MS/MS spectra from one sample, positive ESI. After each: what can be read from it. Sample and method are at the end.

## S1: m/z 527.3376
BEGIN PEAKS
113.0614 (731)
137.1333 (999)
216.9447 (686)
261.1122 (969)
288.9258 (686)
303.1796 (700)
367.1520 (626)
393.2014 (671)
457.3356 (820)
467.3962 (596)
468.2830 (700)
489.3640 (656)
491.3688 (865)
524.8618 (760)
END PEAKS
Ion formula probably C32H47O6+. Another ion of the same compound would help confirm this. Elutes at 483 s.

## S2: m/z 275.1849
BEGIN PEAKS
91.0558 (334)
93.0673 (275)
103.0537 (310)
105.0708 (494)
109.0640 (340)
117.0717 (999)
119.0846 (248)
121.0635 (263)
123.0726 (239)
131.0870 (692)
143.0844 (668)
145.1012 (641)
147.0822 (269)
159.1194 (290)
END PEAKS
Ion formula probably C15H23N4O+. The call may need more than this one scan. Estimated probability 0.56. Elutes at 378 s.
Ranked candidates for C15H22N4O [M+H]+: CNC(=N)NCCCCNC(=O)C=Cc1ccccc1 (in silico) 10%; other 90%
Peak assignments: 91.0558 = C7H7+; 103.0537 = C8H7+; 105.0708 = C8H9+; 109.0640 = C7H9O+; 119.0846 = C9H11+; 121.0635 = C8H9O+; 131.0870 = C10H11+; 143.0844 = C11H11+; 145.1012 = C11H13+

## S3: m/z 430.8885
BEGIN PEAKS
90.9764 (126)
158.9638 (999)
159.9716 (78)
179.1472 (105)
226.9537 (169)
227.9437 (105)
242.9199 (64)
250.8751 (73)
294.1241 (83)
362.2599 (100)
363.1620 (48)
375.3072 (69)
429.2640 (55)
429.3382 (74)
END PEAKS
Reads as salt cluster ion (C3H6O11S2F3Na4+). Estimated probability 0.92. Elutes at 528 s.

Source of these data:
Species named by the depositors: Scleractinia
Instrument: maXis
Preparation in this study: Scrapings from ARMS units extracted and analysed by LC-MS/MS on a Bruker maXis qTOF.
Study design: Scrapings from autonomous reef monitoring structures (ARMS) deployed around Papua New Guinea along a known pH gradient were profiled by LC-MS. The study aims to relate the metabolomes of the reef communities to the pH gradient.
Method: maXis qTOF LC-MS
Material: ARMS unit scrapings
Setting: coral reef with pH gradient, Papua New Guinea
Data set: Papua New Guinea pH gradient ARMS
Tags: marine, coral, ARMS
